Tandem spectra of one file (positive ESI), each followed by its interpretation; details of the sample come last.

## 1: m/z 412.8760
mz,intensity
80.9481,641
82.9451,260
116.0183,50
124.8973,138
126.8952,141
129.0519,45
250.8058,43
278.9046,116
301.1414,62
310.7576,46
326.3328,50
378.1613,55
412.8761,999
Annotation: Reads as inorganic or metal-containing ion. (p = 0.65). Eluted at 40 s.

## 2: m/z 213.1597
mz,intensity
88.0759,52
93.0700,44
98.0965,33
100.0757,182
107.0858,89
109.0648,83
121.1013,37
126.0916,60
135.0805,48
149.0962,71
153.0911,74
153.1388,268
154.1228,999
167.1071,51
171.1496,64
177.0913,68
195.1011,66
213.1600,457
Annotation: C11H21N2O2+; most likely C11H20N2O2 as [M+H]+. No structure assigned. (p = 0.85). Eluted at 225 s.
Assigned peaks: 88.0759 C4H10NO+; 93.0700 C7H9+; 100.0757 C5H10NO+; 107.0858 C8H11+; 109.0648 C7H9O+; 126.0916 C7H12NO+ loss of C4H9NO; 135.0805 C9H11O+ loss of C2H10N2O; 149.0962 C10H13O+ loss of CH8N2O; 153.0911 C9H13O2+ loss of C2H8N2; 153.1388 C9H17N2+ loss of C2H4O2; 154.1228 C9H16NO+ loss of C2H5NO; 167.1071 C10H15O2+ loss of CH6N2; 171.1496 C9H19N2O+ loss of C2H2O; 213.1600 C11H21N2O2+ (precursor)
Structure candidates for C11H20N2O2 [M+H]+, most likely first: N-[3-(2-oxoazepan-1-yl)propyl]acetamide, CC(=O)NCCCN1CCCCCC1=O, p=22%; something else, p=78%

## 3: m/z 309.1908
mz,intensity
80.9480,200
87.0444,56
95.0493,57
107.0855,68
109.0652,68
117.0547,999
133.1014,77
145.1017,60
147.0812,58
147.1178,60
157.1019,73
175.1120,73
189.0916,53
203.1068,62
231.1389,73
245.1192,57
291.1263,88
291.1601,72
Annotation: C14H29O7+; most likely C14H28O7 as [M+H]+. No structure assigned. This scan alone may not settle the call. (p = 0.85). Eluted at 312 s.
Assigned peaks: 87.0444 C4H7O2+; 95.0493 C6H7O+; 107.0855 C8H11+; 109.0652 C7H9O+; 117.0547 C5H9O3+; 133.1014 C10H13+; 145.1017 C11H13+; 147.0812 C10H11O+; 147.1178 C11H15+; 157.1019 C12H13+; 175.1120 C12H15O+

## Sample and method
Source given for the study: environmental samples
Instrument: Q Exactive
Study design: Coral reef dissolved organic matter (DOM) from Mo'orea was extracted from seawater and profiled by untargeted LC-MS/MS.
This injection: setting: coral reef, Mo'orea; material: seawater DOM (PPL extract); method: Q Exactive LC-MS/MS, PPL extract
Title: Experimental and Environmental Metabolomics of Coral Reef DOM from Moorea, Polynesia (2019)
